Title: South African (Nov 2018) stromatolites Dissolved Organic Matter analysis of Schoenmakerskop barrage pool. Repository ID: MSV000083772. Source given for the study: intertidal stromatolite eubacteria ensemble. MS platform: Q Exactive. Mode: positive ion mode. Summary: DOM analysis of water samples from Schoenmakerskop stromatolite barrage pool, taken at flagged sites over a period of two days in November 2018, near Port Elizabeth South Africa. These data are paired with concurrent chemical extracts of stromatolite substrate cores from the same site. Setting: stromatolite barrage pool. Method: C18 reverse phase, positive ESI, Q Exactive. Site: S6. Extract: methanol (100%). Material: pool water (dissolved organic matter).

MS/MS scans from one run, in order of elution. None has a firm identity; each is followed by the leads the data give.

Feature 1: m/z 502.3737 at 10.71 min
m/z 85.101: 26 C6H13+, 87.044: 8 C4H7O2+, 89.060: 100, 93.070: 9 C7H9+, 107.085: 5 C8H11+, 121.065: 53 C8H9O+, 121.101: 4, 133.086: 72, 135.080: 5, 147.080: 13 C10H11O+, 149.096: 8 C10H13O+, 163.112: 5 C11H15O+, 165.091: 43 C10H13O2+, 177.112: 19, 209.117: 15 C12H17O3+, 247.206: 25 C17H27O+, 271.153: 5 C14H23O5+, 291.232: 43, 315.180: 5 C16H27O6+, 335.258: 6, 359.206: 51 C18H31O7+, 485.347: 28 C27H49O7+.
Result: Tentatively CCCCCCCCCc1ccc(OCCOCCOCCOCCOCCOCCO)cc1 or a related isomer (C27H48O7, [M+NH4]+). Estimated probability 0.51.
Candidates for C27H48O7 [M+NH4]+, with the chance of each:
- 21% CCCCCCC(C)(C)c1ccc(OCCOCCOCCOCCOCCOCCO)cc1
- 14% CCCCCCCCCc1ccc(OCCOCCOCCOCCOCCOCCO)cc1
- 65% other

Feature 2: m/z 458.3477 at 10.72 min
m/z 85.101: 25 C6H13+, 87.044: 4 C4H7O2+, 89.060: 80, 93.070: 10 C7H9+, 121.065: 73 C8H9O+, 133.086: 63, 135.080: 4, 147.080: 11 C10H11O+, 149.096: 5 C10H13O+, 165.091: 53 C10H13O2+, 177.112: 10, 209.117: 22 C12H17O3+, 227.127: 6 C12H19O4+, 247.206: 20 C17H27O+, 291.232: 22, 315.180: 100 C16H27O6+, 441.321: 24 C25H45O6+.
Result: Tentatively CCCCCCCCCc1ccc(OCCOCCOCCOCCOCCO)cc1 or a related isomer (C25H44O6, [M+NH4]+). Estimated probability 0.51.
Candidates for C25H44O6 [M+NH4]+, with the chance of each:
- 28% CCCCCCC(C)(C)c1ccc(OCCOCCOCCOCCOCCO)cc1
- 14% CCCCCCCCCc1ccc(OCCOCCOCCOCCOCCO)cc1
- 58% other

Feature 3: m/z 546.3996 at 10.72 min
m/z 81.070: 15 C6H9+, 85.065: 9 C5H9O+, 85.101: 21 C6H13+, 87.044: 11 C4H7O2+, 89.060: 100, 91.054: 8 C7H7+, 93.070: 19 C7H9+, 95.049: 10 C6H7O+, 95.085: 18 C7H11+, 99.044: 9 C5H7O2+, 105.070: 14 C8H9+, 107.085: 20 C8H11+, 109.065: 12 C7H9O+, 109.101: 16 C8H13+, 119.085: 19 C9H11+, 121.065: 40 C8H9O+, 121.101: 13, 131.085: 9 C10H11+, 133.086: 73, 133.101: 13 C10H13+, 135.080: 13, 145.101: 14 C11H13+, 147.080: 20 C10H11O+, 147.116: 11 C11H15+, 149.096: 22 C10H13O+, 157.101: 10 C12H13+, 159.117: 11 C12H15+, 163.112: 13 C11H15O+, 165.091: 32 C10H13O2+, 177.112: 20, 209.116: 11 C12H17O3+, 247.205: 20 C17H27O+, 291.232: 36 C19H31O2+, 335.258: 10, 403.232: 18 C20H35O8+, 529.373: 21 C29H53O8+.
Result: Tentatively CCCCCCCCCc1ccc(OCCOCCOCCOCCOCCOCCOCCO)cc1 or a related isomer (C29H52O8, [M+NH4]+). Estimated probability 0.52.
Candidates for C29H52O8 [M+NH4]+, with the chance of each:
- 23% CCCCCCCCCc1ccc(OCCOCCOCCOCCOCCOCCOCCO)cc1
- 11% CCCCCCC(C)(C)c1ccc(OCCOCCOCCOCCOCCOCCOCCO)cc1
- 5% CCCCCCCCCc1ccccc1OCCOCCOCCOCCOCCOCCOCCO
- 4% CCC(C)CCC(CC)c1ccc(OCCOCCOCCOCCOCCOCCOCCO)cc1
- 57% other

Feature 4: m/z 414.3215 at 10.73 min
m/z 85.101: 22 C6H13+, 89.060: 49, 93.070: 9 C7H9+, 121.065: 63 C8H9O+, 133.086: 25, 147.080: 6 C10H11O+, 161.096: 5 C11H13O+, 165.091: 44 C10H13O2+, 177.112: 7, 183.101: 4 C10H15O3+, 209.117: 12 C12H17O3+, 247.205: 6, 271.154: 100 C14H23O5+, 291.232: 7, 397.294: 9 C23H41O5+.
Result: Ion C23H44NO5+, likely [M+NH4]+ of C23H40O5; structure open. Estimated probability 1.00.
Candidates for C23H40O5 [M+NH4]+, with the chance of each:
- 30% CCCCCCC(C)(C)c1ccc(OCCOCCOCCOCCO)cc1
- 70% other

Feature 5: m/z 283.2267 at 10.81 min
m/z 79.054: 12 C6H7+, 81.070: 30 C6H9+, 83.086: 10 C6H11+, 85.101: 7 C6H13+, 93.070: 32 C7H9+, 95.085: 32 C7H11+, 97.101: 22 C7H13+, 107.085: 27 C8H11+, 109.101: 31 C8H13+, 111.080: 6 C7H11O+, 113.096: 7 C7H13O+, 119.085: 9 C9H11+, 121.101: 34, 123.117: 20 C9H15+, 125.096: 100 C8H13O+, 131.085: 9 C10H11+, 133.101: 13 C10H13+, 135.080: 8, 135.117: 28 C10H15+, 137.096: 8 C9H13O+, 145.101: 12 C11H13+, 147.117: 8 C11H15+, 149.096: 9 C10H13O+, 149.132: 13 C11H17+, 153.091: 6 C9H13O2+, 153.127: 9 C10H17O+, 159.117: 8, 161.096: 6, 163.112: 7, 173.132: 8, 191.179: 8 C14H23+, 205.195: 22 C15H25+, 215.179: 16 C16H23+, 223.206: 11 C15H27O+, 233.190: 26 C16H25O+, 251.200: 88 C16H27O2+.
Result: Tentatively the lipid FA 16:2;O methyl ester (C17H30O3, [M+H]+). Estimated probability 0.83.

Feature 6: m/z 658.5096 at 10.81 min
m/z 81.070: 5 C6H9+, 85.101: 25 C6H13+, 87.044: 10 C4H7O2+, 89.060: 100 C4H9O2+, 93.070: 6 C7H9+, 95.085: 6 C7H11+, 97.101: 5 C7H13+, 99.117: 4 C7H15+, 105.070: 5 C8H9+, 107.085: 7 C8H11+, 109.101: 5 C8H13+, 117.091: 8 C6H13O2+, 119.085: 6 C9H11+, 121.101: 5, 131.070: 4 C6H11O3+, 131.085: 4 C10H11+, 133.086: 75 C6H13O3+, 147.117: 4 C11H15+, 159.117: 5 C12H15+, 177.112: 22 C8H17O4+, 184.073: 5, 221.137: 5 C10H21O5+, 459.280: 5 C20H43O11+, 641.482: 8 C33H69O11+.
Result: Tentatively C13-Alcohol-10-ethoxylate, CCCCCCCCCCCCCOCCOCCOCCOCCOCCOCCOCCOCCOCCOCCO or a related isomer (C33H68O11, [M+NH4]+). Estimated probability 0.52.
Candidates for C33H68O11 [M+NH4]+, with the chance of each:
- 41% C13-Alcohol-10-ethoxylate, CCCCCCCCCCCCCOCCOCCOCCOCCOCCOCCOCCOCCOCCOCCO
- 5% CC(C)CCCCCCCCCCOCCOCCOCCOCCOCCOCCOCCOCCOCCOCCO
- 54% other

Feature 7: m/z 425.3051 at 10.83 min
m/z 79.054: 16 C6H7+, 81.070: 48 C6H9+, 83.086: 20 C6H11+, 89.060: 100, 90.063: 28, 93.070: 33 C7H9+, 95.049: 15 C6H7O+, 95.085: 51 C7H11+, 105.070: 32 C8H9+, 107.085: 50 C8H11+, 109.065: 24 C7H9O+, 109.101: 53 C8H13+, 119.086: 36 C9H11+, 121.101: 31, 123.117: 25 C9H15+, 125.096: 19 C8H13O+, 131.085: 21 C10H11+, 133.086: 60, 133.101: 35 C10H13+, 134.089: 20, 135.080: 17, 135.117: 24 C10H15+, 145.101: 30 C11H13+, 147.117: 30 C11H15+, 149.096: 53 C10H13O+, 149.132: 17 C11H17+, 157.101: 28 C12H13+, 159.117: 32 C12H15+, 161.132: 16 C12H17+, 171.117: 21 C13H15+, 173.132: 22 C13H17+, 185.132: 15 C14H17+, 197.133: 15 C15H17+, 239.148: 51, 240.152: 36, 407.294: 33 C28H39O2+.
Result: Ion C28H41O3+, likely [M+H]+ of C28H40O3; structure open. Estimated probability 0.82.

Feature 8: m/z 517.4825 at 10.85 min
m/z 79.054: 15 C6H7+, 81.070: 70 C6H9+, 83.086: 31 C6H11+, 85.065: 20 C5H9O+, 89.060: 21, 91.054: 15 C7H7+, 93.070: 34 C7H9+, 95.049: 16 C6H7O+, 95.085: 100 C7H11+, 97.065: 16 C6H9O+, 97.101: 28 C7H13+, 105.070: 33 C8H9+, 107.086: 49 C8H11+, 109.065: 16 C7H9O+, 109.101: 72 C8H13+, 111.081: 16 C7H11O+, 111.117: 17 C8H15+, 119.085: 33 C9H11+, 121.065: 14 C8H9O+, 121.101: 49, 123.117: 40 C9H15+, 125.096: 18 C8H13O+, 131.086: 13 C10H11+, 133.101: 25 C10H13+, 135.081: 16, 135.117: 30 C10H15+, 145.101: 22 C11H13+, 147.117: 24 C11H15+, 149.096: 15 C10H13O+, 149.133: 17 C11H17+, 157.101: 20, 159.117: 21 C12H15+, 161.133: 13 C12H17+, 163.112: 14 C11H15O+, 173.133: 18 C13H17+, 175.149: 14 C13H19+.
Result: The ion is C31H65O5+. This scan alone may not settle the call. Estimated probability 0.96.

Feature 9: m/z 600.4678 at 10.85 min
m/z 85.101: 17 C6H13+, 87.044: 7 C4H7O2+, 89.060: 100 C4H9O2+, 97.101: 4 C7H13+, 105.070: 4 C8H9+, 117.091: 8 C6H13O2+, 133.086: 57 C6H13O3+, 177.112: 19 C8H17O4+, 257.247: 8 C16H33O2+, 301.274: 5 C18H37O3+, 583.442: 8 C30H63O10+.
Result: Tentatively CCCCCCCCCCOCC(C)OCC(C)OCCOCCOCCOCCOCCOCCOCCO or a related isomer (C30H62O10, [M+NH4]+). Estimated probability 0.52.
Candidates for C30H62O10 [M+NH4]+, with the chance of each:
- 37% CCCCCCCCCCOCC(C)OCC(C)OCCOCCOCCOCCOCCOCCOCCO
- 3% Polidocanol, CCCCCCCCCCCCOCCOCCOCCOCCOCCOCCOCCOCCOCCO
- 60% other

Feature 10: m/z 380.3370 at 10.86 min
m/z 81.070: 5 C6H9+, 85.065: 4 C5H9O+, 85.101: 15 C6H13+, 89.060: 92, 95.086: 6 C7H11+, 107.070: 9 C4H11O3+, 107.085: 4 C8H11+, 109.101: 6 C8H13+, 117.091: 8 C6H13O2+, 133.086: 48, 151.096: 9 C6H15O4+, 177.112: 10, 195.123: 100 C8H19O5+, 331.226: 4, 363.311: 20 C20H43O5+.
Result: Likely 3,6,9,12-Tetraoxatetracosan-1-ol, CCCCCCCCCCCCOCCOCCOCCOCCO or a close isomer (C20H42O5, [M+NH4]+). Estimated probability 0.80.
Candidates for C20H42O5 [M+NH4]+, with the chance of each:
- 80% 3,6,9,12-Tetraoxatetracosan-1-ol, CCCCCCCCCCCCOCCOCCOCCOCCO
- 6% 2-[2-[2-[2-(3-methylundecoxy)ethoxy]ethoxy]ethoxy]ethanol, CCCCCCCCC(C)CCOCCOCCOCCOCCO
- 14% other

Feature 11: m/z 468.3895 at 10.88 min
m/z 85.101: 15 C6H13+, 89.060: 100, 133.086: 53, 177.112: 14, 283.175: 22 C12H27O7+, 451.363: 11 C24H51O7+.
Result: Ion C24H54NO7+, likely [M+NH4]+ of C24H50O7; structure open. Likely class: Organooxygen compounds. Estimated probability 0.83.
Candidates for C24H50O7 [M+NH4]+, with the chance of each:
- 23% Hexaethylene glycol monododecyl ether, CCCCCCCCCCCCOCCOCCOCCOCCOCCOCCO
- 5% CCCCCCCCCCC(C)OCCOCCOCCOCCOCCOCCO (in silico)
- 72% other

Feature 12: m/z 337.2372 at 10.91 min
m/z 89.060: 19, 90.063: 5, 133.086: 4, 151.096: 11 C6H15O4+, 152.100: 6, 221.154: 100 C14H21O2+.
Result: Ion C20H33O4+, likely [M+H]+ of C20H32O4; structure open. Estimated probability 0.89.

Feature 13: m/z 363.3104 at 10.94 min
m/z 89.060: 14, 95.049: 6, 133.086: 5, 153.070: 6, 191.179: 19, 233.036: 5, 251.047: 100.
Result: The ion is C20H43O5+. Some main peaks are unassigned, so the spectrum may be mixed.

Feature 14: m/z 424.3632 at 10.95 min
m/z 81.070: 40 C6H9+, 85.065: 20 C5H9O+, 85.101: 17 C6H13+, 89.060: 100, 93.070: 31 C7H9+, 95.049: 16 C6H7O+, 95.085: 38 C7H11+, 97.101: 15 C7H13+, 105.070: 22 C8H9+, 107.085: 30 C8H11+, 109.065: 12 C7H9O+, 109.101: 34 C8H13+, 119.085: 22 C9H11+, 121.101: 21, 123.117: 20 C9H15+, 125.096: 20 C8H13O+, 133.086: 51, 133.100: 19 C10H13+, 135.117: 19 C10H15+, 145.101: 17 C11H13+, 147.117: 16 C11H15+, 149.023: 73, 149.096: 12 C10H13O+, 149.132: 14 C11H17+, 159.117: 17 C12H15+, 161.132: 12 C12H17+, 173.132: 14 C13H17+, 177.112: 12, 177.127: 15 C12H17O+, 185.132: 12 C14H17+, 239.148: 29 C10H23O6+, 282.160: 13, 375.251: 20, 389.304: 14, 407.292: 15, 407.340: 22.
Result: Likely Laureth-5, CCCCCCCCCCCCOCCOCCOCCOCCOCCO or a close isomer (C22H46O6, [M+NH4]+). Estimated probability 0.78.
Candidates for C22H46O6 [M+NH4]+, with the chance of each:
- 21% Laureth-5, CCCCCCCCCCCCOCCOCCOCCOCCOCCO
- 79% other

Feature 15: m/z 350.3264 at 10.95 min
m/z 85.101: 37 C6H13+, 89.060: 76, 107.070: 5 C4H11O3+, 133.086: 22, 151.096: 100 C6H15O4+, 333.300: 18 C19H41O4+.
Result: Tentatively 2-[2-(2-tridecoxyethoxy)ethoxy]ethanol, CCCCCCCCCCCCCOCCOCCOCCO or a related isomer (C19H40O4, [M+NH4]+). Likely class: Organooxygen compounds. Estimated probability 0.57.
Candidates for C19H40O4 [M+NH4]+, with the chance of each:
- 57% 2-[2-(2-tridecoxyethoxy)ethoxy]ethanol, CCCCCCCCCCCCCOCCOCCOCCO
- 43% other

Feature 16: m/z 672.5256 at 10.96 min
m/z 81.070: 8 C6H9+, 85.101: 8 C6H13+, 89.060: 22 C4H9O2+, 93.070: 10 C7H9+, 95.049: 11 C6H7O+, 95.085: 13 C7H11+, 97.065: 7 C6H9O+, 99.044: 7 C5H7O2+, 99.080: 6 C6H11O+, 101.096: 9 C6H13O+, 105.070: 7 C8H9+, 107.086: 14 C8H11+, 109.065: 10 C7H9O+, 109.101: 13 C8H13+, 111.080: 6 C7H11O+, 115.112: 62 C7H15O+, 117.091: 40 C6H13O2+, 119.086: 11 C9H11+, 121.101: 9, 125.096: 9 C8H13O+, 131.085: 7 C10H11+, 133.086: 15 C6H13O3+, 133.101: 11 C10H13+, 143.085: 6 C11H11+, 145.101: 10 C11H13+, 147.117: 13 C11H15+, 149.096: 7 C10H13O+, 157.101: 8 C12H13+, 159.117: 7 C12H15+, 161.096: 7 C11H13O+, 171.116: 9 C13H15+, 173.153: 100 C10H21O2+, 175.133: 8 C9H19O3+, 185.132: 6 C14H17+, 189.127: 6 C13H17O+, 231.196: 7 C13H27O3+.
Result: Ion C34H74NO11+, likely [M+NH4]+ of C34H70O11; structure open. Likely class: Organooxygen compounds. Estimated probability 0.86.
Candidates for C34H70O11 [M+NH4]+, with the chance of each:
- 15% CCCCOC(C)COC(C)COC(C)COC(C)COC(C)COC(C)COC(C)COC(C)COC(C)COC(C)CO
- 12% CCCCOCC(C)OCC(C)OCC(C)OCC(C)OCC(C)OCC(C)OCC(C)OCC(C)OCC(C)OCC(C)O (in silico)
- 73% other
